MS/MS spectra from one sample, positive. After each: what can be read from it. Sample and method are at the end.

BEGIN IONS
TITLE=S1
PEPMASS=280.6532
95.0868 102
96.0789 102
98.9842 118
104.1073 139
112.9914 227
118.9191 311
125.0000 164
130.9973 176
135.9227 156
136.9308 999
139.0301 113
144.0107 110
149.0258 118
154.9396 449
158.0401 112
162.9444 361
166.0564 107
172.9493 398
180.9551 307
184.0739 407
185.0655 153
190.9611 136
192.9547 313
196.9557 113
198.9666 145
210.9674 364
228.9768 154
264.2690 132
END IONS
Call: Reads as inorganic or metal-containing ion. tR 374 s.

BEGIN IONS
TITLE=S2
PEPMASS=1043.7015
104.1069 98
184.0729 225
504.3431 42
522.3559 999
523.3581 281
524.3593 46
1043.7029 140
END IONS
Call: The ion is C52H105N2O14P2+. Much of the strong signal is not assigned to this ion. tR 370 s.

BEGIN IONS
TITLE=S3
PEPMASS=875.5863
142.0272 23
155.0087 70
184.0700 24
198.0532 36
266.2824 325 C18H36N+
267.2850 91
284.2934 225 C18H38NO+
285.2953 42
364.2623 65
395.2493 32
420.2846 230
421.2891 37
438.2962 999
439.2990 262
440.3017 38
544.3334 28
END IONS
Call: Best ion formula, uncertain: C42H89N2O12P2+. tR 369 s.

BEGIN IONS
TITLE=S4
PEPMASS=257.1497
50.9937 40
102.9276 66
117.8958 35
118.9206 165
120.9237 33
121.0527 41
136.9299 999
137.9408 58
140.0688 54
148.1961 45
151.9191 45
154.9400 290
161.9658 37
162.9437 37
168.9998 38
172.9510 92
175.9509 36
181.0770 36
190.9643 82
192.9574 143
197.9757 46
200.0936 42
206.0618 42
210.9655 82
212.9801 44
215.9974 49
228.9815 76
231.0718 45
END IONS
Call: The ion is C15H22NaO2+. This ion alone may not settle the call. Much of the strong signal is not assigned to this ion. tR 366 s.

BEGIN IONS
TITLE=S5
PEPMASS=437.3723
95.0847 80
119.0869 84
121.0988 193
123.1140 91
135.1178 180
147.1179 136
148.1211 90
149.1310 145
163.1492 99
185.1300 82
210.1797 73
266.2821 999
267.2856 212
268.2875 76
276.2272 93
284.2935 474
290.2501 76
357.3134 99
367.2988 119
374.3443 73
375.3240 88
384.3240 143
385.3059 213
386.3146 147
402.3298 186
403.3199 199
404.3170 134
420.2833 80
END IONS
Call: Formula candidates: C26H49N2O3+ (score 0.50, explains 45%). Top candidate: [M+H]+ of C26H48N2O3. Under C26H49N2O3+: fragments: 384.3240 C26H42NO+, 375.3240 C25H43O2+, 357.3134 C25H41O+, 284.2935 C18H38NO+, 266.2821 C18H36N+, 185.1300 C14H17+, 149.1310 C11H17+, 95.0847 C7H11+. tR 375 s.

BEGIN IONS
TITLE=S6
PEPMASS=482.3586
98.9828 38
104.1065 788 C5H14NO+
105.1100 57
109.0997 22
121.0994 23
124.9992 261 C2H6O4P+
135.1165 29
142.0244 30
149.1313 23
155.0090 52 C3H8O5P+
163.1463 27
166.0625 63 C5H13NO3P+
173.0196 45 C3H10O6P+
184.0720 999 C5H15NO4P+
185.0753 76
186.0781 22
265.2495 41 C18H33O+
308.2931 154
309.2946 79
339.2874 864 C21H39O3+
340.2900 256
341.2932 52
464.3418 27
482.3588 719 precursor
END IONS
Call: Likely the lipid LPC O-16:0 (C24H52NO6P, [M+H]+). tR 364 s.

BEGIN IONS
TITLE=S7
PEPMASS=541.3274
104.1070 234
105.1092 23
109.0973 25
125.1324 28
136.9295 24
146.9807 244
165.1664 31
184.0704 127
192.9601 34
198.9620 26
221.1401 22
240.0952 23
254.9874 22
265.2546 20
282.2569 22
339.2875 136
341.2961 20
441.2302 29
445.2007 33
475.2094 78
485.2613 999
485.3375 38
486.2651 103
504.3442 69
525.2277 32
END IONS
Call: Losses from the precursor: C4H8 to 485.2613. Small ions: 104.1070 C5H14NO+. tR 374 s.

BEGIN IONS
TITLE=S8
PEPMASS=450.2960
91.0519 68
93.0703 44 C7H9+
95.0848 98 C7H11+
96.0886 51
107.0845 108 C8H11+
112.9992 813 CH6O4P+
119.0863 104 C9H11+
137.1277 52
139.0128 54
147.1156 60 C11H15+
163.1416 59
164.1525 43
169.0251 999 C4H10O5P+
170.0259 104
175.1480 64 C13H19+
184.0710 81 C5H15NO4P+
187.0357 171 C4H12O6P+
203.1870 53
206.1702 58
245.2238 69 C18H29+
263.2349 102 C18H31O+
280.2995 143 C19H38N+
298.3096 43 C19H40NO+
337.2717 770 C21H37O3+
337.3395 53
338.2762 190
371.1566 72
434.3016 48
END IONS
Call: Best ion formula, uncertain: C22H45NO6P+. This ion alone may not settle the call. tR 378 s.

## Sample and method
Sample origin: Homo sapiens
Mass spectrometer: maXis
Sample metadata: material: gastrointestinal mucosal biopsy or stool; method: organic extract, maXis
Dataset: Human dataset
Tags: Human, Gastrointestinal tract
Repository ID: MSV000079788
